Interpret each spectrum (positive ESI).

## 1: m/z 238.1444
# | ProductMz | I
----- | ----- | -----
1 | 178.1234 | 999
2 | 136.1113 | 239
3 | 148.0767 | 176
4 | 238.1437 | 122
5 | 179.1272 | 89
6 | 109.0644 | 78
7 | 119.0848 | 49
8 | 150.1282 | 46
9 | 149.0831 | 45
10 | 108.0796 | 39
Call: C13H20NO3+; most likely C13H19NO3 as [M+H]+. No structure assigned. Confidence 0.85. tR 5.4 min.
Annotated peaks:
- m/z 109.0644 C7H9O+
- m/z 119.0848 C9H11+
- m/z 136.1113 C9H14N+
- m/z 150.1282 C10H16N+ (loss of C3H4O3)
- m/z 178.1234 C11H16NO+ (loss of C2H4O2)
- m/z 238.1437 precursor

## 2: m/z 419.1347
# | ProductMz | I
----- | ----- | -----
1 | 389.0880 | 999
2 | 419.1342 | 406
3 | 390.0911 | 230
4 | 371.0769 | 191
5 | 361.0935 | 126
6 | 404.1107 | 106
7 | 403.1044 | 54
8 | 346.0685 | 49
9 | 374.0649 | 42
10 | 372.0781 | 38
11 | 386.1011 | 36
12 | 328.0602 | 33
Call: Tentatively 7-Hydroxy-3,3',4',5,6,8-hexamethoxyflavone, COc1ccc(-c2oc3c(OC)c(O)c(OC)c(OC)c3c(=O)c2OC)cc1OC or a related isomer (C21H22O9, [M+H]+). Likely class: Flavonoids. Confidence 0.53. tR 6.5 min.
Chance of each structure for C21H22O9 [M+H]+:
- 0.30 COc1ccc(-c2oc3c(OC)c(OC)c(OC)c(O)c3c(=O)c2OC)cc1OC
- 0.07 Natsudaidain, COc1ccc(-c2oc3c(OC)c(OC)c(OC)c(OC)c3c(=O)c2O)cc1OC
- 0.05 7-Hydroxy-3,3',4',5,6,8-hexamethoxyflavone, COc1ccc(-c2oc3c(OC)c(O)c(OC)c(OC)c3c(=O)c2OC)cc1OC
- 0.03 Gardenin A, COc1cc(-c2cc(=O)c3c(O)c(OC)c(OC)c(OC)c3o2)cc(OC)c1OC
- 0.55 none of these
Annotated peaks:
- m/z 371.0769 C19H15O8+ (loss of C2H8O)
- m/z 389.0880 C19H17O9+ (loss of C2H6)
- m/z 404.1107 C20H20O9+•
- m/z 419.1342 precursor

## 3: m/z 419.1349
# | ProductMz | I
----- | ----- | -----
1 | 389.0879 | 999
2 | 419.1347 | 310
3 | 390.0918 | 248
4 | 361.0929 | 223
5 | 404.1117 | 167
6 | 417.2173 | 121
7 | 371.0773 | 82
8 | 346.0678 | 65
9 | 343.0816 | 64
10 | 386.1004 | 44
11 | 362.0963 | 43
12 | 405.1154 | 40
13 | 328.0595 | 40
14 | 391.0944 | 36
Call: Tentatively 7-Hydroxy-3,3',4',5,6,8-hexamethoxyflavone, COc1ccc(-c2oc3c(OC)c(O)c(OC)c(OC)c3c(=O)c2OC)cc1OC or a related isomer (C21H22O9, [M+H]+). Likely class: Flavonoids. Confidence 0.53. tR 6.1 min.
Chance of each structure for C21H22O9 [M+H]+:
- 0.30 COc1ccc(-c2oc3c(OC)c(OC)c(OC)c(O)c3c(=O)c2OC)cc1OC
- 0.07 Natsudaidain, COc1ccc(-c2oc3c(OC)c(OC)c(OC)c(OC)c3c(=O)c2O)cc1OC
- 0.05 7-Hydroxy-3,3',4',5,6,8-hexamethoxyflavone, COc1ccc(-c2oc3c(OC)c(O)c(OC)c(OC)c3c(=O)c2OC)cc1OC
- 0.03 Gardenin A, COc1cc(-c2cc(=O)c3c(O)c(OC)c(OC)c(OC)c3o2)cc(OC)c1OC
- 0.55 none of these
Annotated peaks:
- m/z 343.0816 C18H15O7+ (loss of C3H8O2)
- m/z 361.0929 C18H17O8+ (loss of C3H6O)
- m/z 371.0773 C19H15O8+ (loss of C2H8O)
- m/z 389.0879 C19H17O9+ (loss of C2H6)
- m/z 419.1347 precursor

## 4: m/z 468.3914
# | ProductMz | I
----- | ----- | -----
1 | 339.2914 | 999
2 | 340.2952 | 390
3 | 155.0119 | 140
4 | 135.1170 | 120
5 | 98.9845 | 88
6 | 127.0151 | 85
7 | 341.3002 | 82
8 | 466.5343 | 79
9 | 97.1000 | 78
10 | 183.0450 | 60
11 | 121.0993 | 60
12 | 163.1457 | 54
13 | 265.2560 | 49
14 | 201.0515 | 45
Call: Ion formula probably C24H54NO7+. This scan alone may not settle the call. tR 7.9 min.

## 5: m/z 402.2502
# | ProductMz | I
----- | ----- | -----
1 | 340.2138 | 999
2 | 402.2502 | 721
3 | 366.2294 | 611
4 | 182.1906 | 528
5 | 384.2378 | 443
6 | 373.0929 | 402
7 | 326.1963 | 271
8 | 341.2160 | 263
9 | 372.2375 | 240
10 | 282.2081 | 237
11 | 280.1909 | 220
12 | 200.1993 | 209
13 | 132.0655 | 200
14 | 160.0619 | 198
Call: Mass differences fit H2O to 384.2378, CH2O to 372.2375. Fragments with one fitting formula: 160.0619 C7H6N5+, 132.0655 C5H10NO3+. No confident formula. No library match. tR 6.6 min.

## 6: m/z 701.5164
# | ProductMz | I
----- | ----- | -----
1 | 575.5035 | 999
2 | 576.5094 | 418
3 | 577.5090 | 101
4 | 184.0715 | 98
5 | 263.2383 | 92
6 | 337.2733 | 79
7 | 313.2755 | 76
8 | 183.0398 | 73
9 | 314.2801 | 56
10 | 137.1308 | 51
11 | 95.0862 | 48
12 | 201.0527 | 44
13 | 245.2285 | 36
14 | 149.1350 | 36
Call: Tentatively 1-palmitoyl-2-linoleoyl-glycero-3-phosphoethanol, CCCCCC=CCC=CCCCCCCCC(=O)OC(COC(=O)CCCCCCCCCCCCCCC)COP(=O)(O)OCC or a related isomer (C39H73O8P, [M+H]+). Likely class: Glycerophospholipids. Confidence 0.55. tR 9.1 min.
Chance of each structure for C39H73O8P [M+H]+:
- 0.55 1-palmitoyl-2-linoleoyl-glycero-3-phosphoethanol, CCCCCC=CCC=CCCCCCCCC(=O)OC(COC(=O)CCCCCCCCCCCCCCC)COP(=O)(O)OCC
- 0.13 CCCCCC=CCC=CCCCCCCCC(=O)OCC(COP(=O)(O)OCC)OC(=O)CCCCCCCCCCCCCCC
- 0.03 CCCCCC=CCC=CCCCCCCCC(=O)OC(COC(=O)C(C)CCCCCCCCCCCCC)COP(=O)(O)OCC
- 0.29 none of these
Annotated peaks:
- m/z 95.0862 C7H11+
- m/z 201.0527 C5H14O6P+
- m/z 337.2733 C21H37O3+
- m/z 575.5035 C37H67O4+

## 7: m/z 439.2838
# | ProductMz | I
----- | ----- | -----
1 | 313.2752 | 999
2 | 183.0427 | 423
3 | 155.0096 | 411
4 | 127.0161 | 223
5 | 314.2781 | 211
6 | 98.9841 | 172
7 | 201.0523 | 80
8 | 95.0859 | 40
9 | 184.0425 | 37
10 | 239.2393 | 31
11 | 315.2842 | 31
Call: Ion formula probably C21H44O7P+. This ion alone may not settle the call. tR 7.8 min.

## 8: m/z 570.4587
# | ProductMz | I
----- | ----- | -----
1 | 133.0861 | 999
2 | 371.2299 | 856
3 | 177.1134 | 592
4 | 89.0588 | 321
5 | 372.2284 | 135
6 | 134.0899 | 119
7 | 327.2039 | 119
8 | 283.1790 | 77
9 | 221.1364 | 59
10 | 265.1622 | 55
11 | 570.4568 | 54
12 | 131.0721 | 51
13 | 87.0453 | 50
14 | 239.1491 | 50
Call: The ion is C29H64NO9+. This scan alone may not settle the call. tR 8.1 min.

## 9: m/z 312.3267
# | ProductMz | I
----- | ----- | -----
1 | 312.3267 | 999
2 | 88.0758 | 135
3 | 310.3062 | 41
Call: C20H42NO+; most likely C20H41NO as [M+H]+. No structure assigned. Confidence 0.70. tR 9.4 min.
Annotated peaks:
- m/z 88.0758 C4H10NO+
- m/z 312.3267 precursor

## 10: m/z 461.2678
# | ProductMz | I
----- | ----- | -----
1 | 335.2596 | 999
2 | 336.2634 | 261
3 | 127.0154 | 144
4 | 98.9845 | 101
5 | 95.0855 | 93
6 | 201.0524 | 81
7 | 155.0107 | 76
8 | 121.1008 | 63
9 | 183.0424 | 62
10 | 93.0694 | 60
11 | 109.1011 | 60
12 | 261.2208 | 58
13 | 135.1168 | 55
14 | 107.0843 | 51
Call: C23H42O7P+; most likely C23H41O7P as [M+H]+. No structure assigned. tR 7.1 min.

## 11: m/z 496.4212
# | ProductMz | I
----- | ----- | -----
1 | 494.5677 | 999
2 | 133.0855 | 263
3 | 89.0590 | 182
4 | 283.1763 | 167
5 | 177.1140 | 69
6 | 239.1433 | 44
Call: C26H58NO7+; most likely C26H54O7 as [M+NH4]+. No structure assigned. Some main peaks are unassigned, so the spectrum may be mixed. tR 8.5 min.

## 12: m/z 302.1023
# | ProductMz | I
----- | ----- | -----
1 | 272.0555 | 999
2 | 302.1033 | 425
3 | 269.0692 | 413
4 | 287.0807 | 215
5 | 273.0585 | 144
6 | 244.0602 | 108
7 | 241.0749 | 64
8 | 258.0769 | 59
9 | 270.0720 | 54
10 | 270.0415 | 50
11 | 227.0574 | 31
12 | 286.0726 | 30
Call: C16H16NO5+; most likely C16H15NO5 as [M+H]+. No structure assigned. This scan alone may not settle the call. Confidence 0.78. tR 5.6 min.
Chance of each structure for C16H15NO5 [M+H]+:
- 0.16 Citpressine I, COc1cc(O)c2c(=O)c3ccc(O)c(OC)c3n(C)c2c1
- 0.03 1-hydroxy-3,5,6-trimethoxy-10H-acridin-9-one, COc1cc(O)c2c(=O)c3ccc(OC)c(OC)c3[nH]c2c1
- 0.03 grandisine I, COc1cc(O)c2c(=O)c3ccc(OC)c(O)c3n(C)c2c1
- 0.78 none of these
Annotated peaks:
- m/z 244.0602 C13H10NO4+ (loss of C3H6O)
- m/z 258.0769 C14H12NO4+ (loss of C2H4O)
- m/z 269.0692 C15H11NO4+•
- m/z 272.0555 C14H10NO5+ (loss of C2H6)
- m/z 302.1033 precursor

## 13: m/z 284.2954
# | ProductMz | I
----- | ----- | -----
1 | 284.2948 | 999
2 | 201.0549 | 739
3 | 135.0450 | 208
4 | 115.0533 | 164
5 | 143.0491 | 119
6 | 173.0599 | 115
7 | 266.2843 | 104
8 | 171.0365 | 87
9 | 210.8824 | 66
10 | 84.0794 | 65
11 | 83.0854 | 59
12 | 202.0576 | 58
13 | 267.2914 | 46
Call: The ion is C18H38NO+. This scan alone may not settle the call. tR 9.8 min.

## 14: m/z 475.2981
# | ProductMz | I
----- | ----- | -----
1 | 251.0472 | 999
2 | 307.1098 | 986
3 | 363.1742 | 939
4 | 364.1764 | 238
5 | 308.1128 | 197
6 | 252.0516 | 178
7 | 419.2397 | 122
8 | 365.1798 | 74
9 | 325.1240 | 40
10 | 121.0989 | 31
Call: Ion formula probably C28H44O4P+. This scan alone may not settle the call. Confidence 0.79. tR 8.3 min.
Chance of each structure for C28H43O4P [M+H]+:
- 0.11 CC(C)(C)CC(C)(C)c1ccc(OP(=O)(O)Oc2ccc(C(C)(C)CC(C)(C)C)cc2)cc1
- 0.04 bis(2,4-ditert-butylphenyl) hydrogen phosphate, CC(C)(C)c1ccc(OP(=O)(O)Oc2ccc(C(C)(C)C)cc2C(C)(C)C)c(C(C)(C)C)c1
- 0.04 bis(4-tert-butylphenyl) 2-ethylhexyl phosphate, CCCCC(CC)COP(=O)(Oc1ccc(C(C)(C)C)cc1)Oc1ccc(C(C)(C)C)cc1
- 0.03 2-hexyldecyl diphenyl phosphate, CCCCCCCCC(CCCCCC)COP(=O)(Oc1ccccc1)Oc1ccccc1
- 0.78 none of these
Annotated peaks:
- m/z 251.0472 C12H12O4P+
- m/z 307.1098 C16H20O4P+

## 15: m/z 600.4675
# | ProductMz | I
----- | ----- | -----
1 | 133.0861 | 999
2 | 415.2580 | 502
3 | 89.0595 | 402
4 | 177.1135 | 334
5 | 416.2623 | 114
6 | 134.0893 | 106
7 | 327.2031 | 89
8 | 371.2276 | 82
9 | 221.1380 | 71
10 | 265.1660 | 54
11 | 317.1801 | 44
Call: Likely Polidocanol, CCCCCCCCCCCCOCCOCCOCCOCCOCCOCCOCCOCCOCCO or a close isomer (C30H62O10, [M+NH4]+). Confidence 0.73. tR 7.7 min.
Chance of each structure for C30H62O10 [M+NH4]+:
- 0.73 Polidocanol, CCCCCCCCCCCCOCCOCCOCCOCCOCCOCCOCCOCCOCCO
- 0.27 none of these
Annotated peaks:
- m/z 89.0595 C4H9O2+
- m/z 133.0861 C6H13O3+
- m/z 221.1380 C10H21O5+
- m/z 371.2276 C16H35O9+

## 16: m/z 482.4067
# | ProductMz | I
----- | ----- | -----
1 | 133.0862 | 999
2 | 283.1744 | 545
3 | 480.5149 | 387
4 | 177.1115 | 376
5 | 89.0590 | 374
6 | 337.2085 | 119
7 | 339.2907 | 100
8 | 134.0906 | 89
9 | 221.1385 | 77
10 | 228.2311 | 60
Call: C25H56NO7+; most likely C25H52O7 as [M+NH4]+. No structure assigned. Confidence 0.85. tR 8.2 min.
Chance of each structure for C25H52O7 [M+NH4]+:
- 0.24 CCCCCCCCCCCCCOCCOCCOCCOCCOCCOCCO
- 0.08 CCCCCCCCCCCC(C)OCCOCCOCCOCCOCCOCCO (in silico)
- 0.68 none of these
Annotated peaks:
- m/z 228.2311 C14H30NO+
- m/z 283.1744 C12H27O7+

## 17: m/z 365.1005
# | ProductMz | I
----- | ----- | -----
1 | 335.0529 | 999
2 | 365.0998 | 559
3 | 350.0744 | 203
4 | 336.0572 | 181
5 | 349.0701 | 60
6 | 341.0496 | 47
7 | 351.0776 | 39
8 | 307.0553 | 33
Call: Tentatively Tetramethylkaempferol, COc1ccc(-c2oc3cc(OC)cc(OC)c3c(=O)c2OC)cc1 or a related isomer (C19H18O6, [M+Na]+). Likely class: Flavonoids. This ion alone may not settle the call. Confidence 0.63. tR 5.8 min.
Annotated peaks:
- m/z 335.0529 C17H12NaO6+ (loss of C2H6)
- m/z 350.0744 C18H15NaO6+•
- m/z 365.0998 precursor

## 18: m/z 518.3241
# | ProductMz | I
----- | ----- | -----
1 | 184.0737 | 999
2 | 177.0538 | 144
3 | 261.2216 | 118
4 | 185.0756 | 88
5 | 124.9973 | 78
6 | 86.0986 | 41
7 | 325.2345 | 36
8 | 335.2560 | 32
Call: Probably LPC 18:3, C26H48NO7P, as [M+H]+. Confidence 0.81. tR 6.4 min.
Annotated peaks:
- m/z 177.0538 C10H9O3+
- m/z 184.0737 C5H15NO4P+
- m/z 261.2216 C18H29O+

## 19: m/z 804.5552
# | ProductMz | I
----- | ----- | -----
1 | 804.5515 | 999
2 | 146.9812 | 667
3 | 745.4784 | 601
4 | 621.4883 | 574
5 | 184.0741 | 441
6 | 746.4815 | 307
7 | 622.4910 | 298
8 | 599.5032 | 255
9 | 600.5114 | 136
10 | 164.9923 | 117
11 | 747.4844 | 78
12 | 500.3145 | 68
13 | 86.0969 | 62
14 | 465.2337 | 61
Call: Tentatively the lipid PC 36:4 (C44H80NO8P, [M+Na]+). Confidence 0.61. tR 9.4 min.
Annotated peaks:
- m/z 86.0969 C5H12N+
- m/z 146.9812 C2H5NaO4P+
- m/z 164.9923 C2H7NaO5P+
- m/z 500.3145 C26H47NO6P+
- m/z 621.4883 C41H65O4+
- m/z 622.4910 C35H70NNaO4P+
- m/z 745.4784 C41H71NaO8P+ (loss of C3H9N)
- m/z 804.5515 precursor

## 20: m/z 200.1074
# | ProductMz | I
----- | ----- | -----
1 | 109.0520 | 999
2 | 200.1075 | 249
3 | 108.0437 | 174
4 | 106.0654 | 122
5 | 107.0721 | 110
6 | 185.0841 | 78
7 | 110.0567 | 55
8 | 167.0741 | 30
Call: Tentatively 3-(4-methylanilino)phenol, Cc1ccc(Nc2cccc(O)c2)cc1 or a related isomer (C13H13NO, [M+H]+). Likely class: Benzene and substituted derivatives. Confidence 0.51. tR 5.6 min.
Annotated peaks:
- m/z 106.0654 C7H8N+ (loss of C6H6O)
- m/z 107.0721 C7H9N+•
- m/z 108.0437 C6H6NO+ (loss of C7H8)
- m/z 109.0520 C6H7NO+•
- m/z 200.1075 precursor

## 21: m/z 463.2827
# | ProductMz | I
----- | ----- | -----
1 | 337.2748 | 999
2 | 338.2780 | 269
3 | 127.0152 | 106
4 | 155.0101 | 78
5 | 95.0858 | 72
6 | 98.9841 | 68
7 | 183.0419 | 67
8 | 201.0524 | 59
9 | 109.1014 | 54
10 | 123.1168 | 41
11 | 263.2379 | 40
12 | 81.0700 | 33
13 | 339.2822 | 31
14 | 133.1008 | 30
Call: Tentatively CCCCCC=CCC=CCCCCCCCC(=O)OCC(O)COP(=O)(O)OCC or a related isomer (C23H43O7P, [M+H]+). Likely class: Glycerophospholipids. Confidence 0.53. tR 7.4 min.
Chance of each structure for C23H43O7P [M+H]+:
- 0.41 CCCCCC=CCC=CCCCCCCCC(=O)OCC(O)COP(=O)(O)OCC
- 0.05 CCCCCC=CCC=CCCCCCCCC(=O)OC(CO)COP(=O)(O)OCC (in silico)
- 0.54 none of these
Annotated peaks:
- m/z 95.0858 C7H11+
- m/z 98.9841 H4O4P+
- m/z 109.1014 C8H13+
- m/z 123.1168 C9H15+
- m/z 127.0152 C2H8O4P+
- m/z 155.0101 C3H8O5P+
- m/z 183.0419 C5H12O5P+
- m/z 201.0524 C5H14O6P+
- m/z 263.2379 C18H31O+
- m/z 337.2748 C21H37O3+

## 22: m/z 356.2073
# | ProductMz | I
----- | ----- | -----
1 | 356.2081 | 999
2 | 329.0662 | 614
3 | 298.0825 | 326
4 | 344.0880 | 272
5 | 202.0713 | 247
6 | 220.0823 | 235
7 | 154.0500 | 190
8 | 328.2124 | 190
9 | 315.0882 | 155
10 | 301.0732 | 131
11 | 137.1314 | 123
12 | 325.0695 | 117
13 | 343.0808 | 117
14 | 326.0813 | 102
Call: Ion formula probably C18H30NO6+. This scan alone may not settle the call. tR 5.1 min.

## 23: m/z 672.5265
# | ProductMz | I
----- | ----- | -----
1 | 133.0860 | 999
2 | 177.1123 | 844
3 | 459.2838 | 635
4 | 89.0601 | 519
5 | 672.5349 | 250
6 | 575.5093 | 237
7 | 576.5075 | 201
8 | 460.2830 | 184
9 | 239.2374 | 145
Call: Fragments with one fitting formula: 133.0860 C6H13O3+, 89.0601 C4H9O2+. Often a marker: 133.0860 (polyethylene glycol unit), 89.0601 (polyethylene glycol unit); isomers are possible. No confident formula. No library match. tR 8.4 min.

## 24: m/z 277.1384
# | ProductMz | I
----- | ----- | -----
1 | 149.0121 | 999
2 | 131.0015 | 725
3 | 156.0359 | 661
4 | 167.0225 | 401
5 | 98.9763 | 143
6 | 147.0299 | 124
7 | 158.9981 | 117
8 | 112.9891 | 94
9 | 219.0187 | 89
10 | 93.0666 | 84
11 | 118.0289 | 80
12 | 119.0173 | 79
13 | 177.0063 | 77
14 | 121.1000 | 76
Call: Likely calcium adduct ion: CaC11H27NO2S+. Confidence 0.58. tR 6.8 min.

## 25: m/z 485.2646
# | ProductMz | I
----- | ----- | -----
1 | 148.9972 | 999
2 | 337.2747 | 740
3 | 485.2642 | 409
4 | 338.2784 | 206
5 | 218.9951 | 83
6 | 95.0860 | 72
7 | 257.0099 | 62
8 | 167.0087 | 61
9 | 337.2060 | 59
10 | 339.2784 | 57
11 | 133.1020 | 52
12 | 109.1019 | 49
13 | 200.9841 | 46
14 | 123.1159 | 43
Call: Tentatively CCCCCC=CCC=CCCCCCCCC(=O)OCC(O)COP(=O)(O)OCC or a related isomer (C23H43O7P, [M+Na]+). Confidence 0.52. tR 7.4 min.
Chance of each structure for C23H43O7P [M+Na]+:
- 0.35 CCCCCC=CCC=CCCCCCCCC(=O)OCC(O)COP(=O)(O)OCC
- 0.07 CCCCCC=CCC=CCCCCCCCC(=O)OCC(O)COP(=O)(OC)OC (in silico)
- 0.58 none of these
Annotated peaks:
- m/z 95.0860 C7H11+
- m/z 109.1019 C8H13+
- m/z 123.1159 C9H15+
- m/z 133.1020 C10H13+
- m/z 148.9972 C2H7NaO4P+
- m/z 167.0087 C2H9NaO5P+
- m/z 337.2747 C21H37O3+
- m/z 485.2642 precursor

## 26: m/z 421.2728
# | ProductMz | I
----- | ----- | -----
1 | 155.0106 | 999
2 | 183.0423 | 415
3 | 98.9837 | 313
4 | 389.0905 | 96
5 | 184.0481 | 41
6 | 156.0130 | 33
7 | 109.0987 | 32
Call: Ion formula probably C21H42O6P+. This ion alone may not settle the call. Confidence 0.51. tR 7.8 min.
Annotated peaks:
- m/z 98.9837 H4O4P+
- m/z 155.0106 C3H8O5P+
- m/z 183.0423 C5H12O5P+

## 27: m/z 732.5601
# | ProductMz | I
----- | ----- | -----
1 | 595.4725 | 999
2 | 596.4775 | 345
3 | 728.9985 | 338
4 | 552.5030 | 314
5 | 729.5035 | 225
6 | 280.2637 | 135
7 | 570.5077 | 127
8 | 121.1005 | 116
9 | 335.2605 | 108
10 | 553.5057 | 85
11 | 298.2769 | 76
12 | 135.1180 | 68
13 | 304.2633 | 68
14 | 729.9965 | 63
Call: The ion is C40H78NO10+. This scan alone may not settle the call. tR 9.7 min.

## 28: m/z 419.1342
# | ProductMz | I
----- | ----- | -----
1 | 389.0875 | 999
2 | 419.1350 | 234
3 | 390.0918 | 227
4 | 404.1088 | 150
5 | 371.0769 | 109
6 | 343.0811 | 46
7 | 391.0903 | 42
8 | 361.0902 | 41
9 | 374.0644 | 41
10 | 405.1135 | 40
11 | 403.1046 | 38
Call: Tentatively 7-Hydroxy-3,3',4',5,6,8-hexamethoxyflavone, COc1ccc(-c2oc3c(OC)c(O)c(OC)c(OC)c3c(=O)c2OC)cc1OC or a related isomer (C21H22O9, [M+H]+). Likely class: Flavonoids. Confidence 0.53. tR 5.3 min.
Chance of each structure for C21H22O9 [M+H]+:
- 0.30 COc1ccc(-c2oc3c(OC)c(OC)c(OC)c(O)c3c(=O)c2OC)cc1OC
- 0.07 Natsudaidain, COc1ccc(-c2oc3c(OC)c(OC)c(OC)c(OC)c3c(=O)c2O)cc1OC
- 0.05 7-Hydroxy-3,3',4',5,6,8-hexamethoxyflavone, COc1ccc(-c2oc3c(OC)c(O)c(OC)c(OC)c3c(=O)c2OC)cc1OC
- 0.03 Gardenin A, COc1cc(-c2cc(=O)c3c(O)c(OC)c(OC)c(OC)c3o2)cc(OC)c1OC
- 0.55 none of these
Annotated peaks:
- m/z 343.0811 C18H15O7+ (loss of C3H8O2)
- m/z 361.0902 C18H17O8+ (loss of C3H6O)
- m/z 371.0769 C19H15O8+ (loss of C2H8O)
- m/z 389.0875 C19H17O9+ (loss of C2H6)
- m/z 404.1088 C20H20O9+•
- m/z 419.1350 precursor

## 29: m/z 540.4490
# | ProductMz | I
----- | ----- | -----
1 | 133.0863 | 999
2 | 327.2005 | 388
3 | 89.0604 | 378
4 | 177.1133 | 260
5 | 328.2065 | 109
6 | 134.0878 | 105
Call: Tentatively CCCCCCCCCCCCCCOCCOCCOCCOCCOCCOCCOCCO or a related isomer (C28H58O8, [M+NH4]+). Likely class: Organooxygen compounds. Confidence 0.59. tR 8.5 min.
Chance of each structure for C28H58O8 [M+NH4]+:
- 0.59 CCCCCCCCCCCCCCOCCOCCOCCOCCOCCOCCOCCO
- 0.41 none of these
Annotated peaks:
- m/z 327.2005 C14H31O8+

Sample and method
Source given for the study: food metagenome
MS platform: maXis
Run details: extract: ethanol; method: dilution 1x
Dataset: GFOP - Food - Plate16 fruit/veg
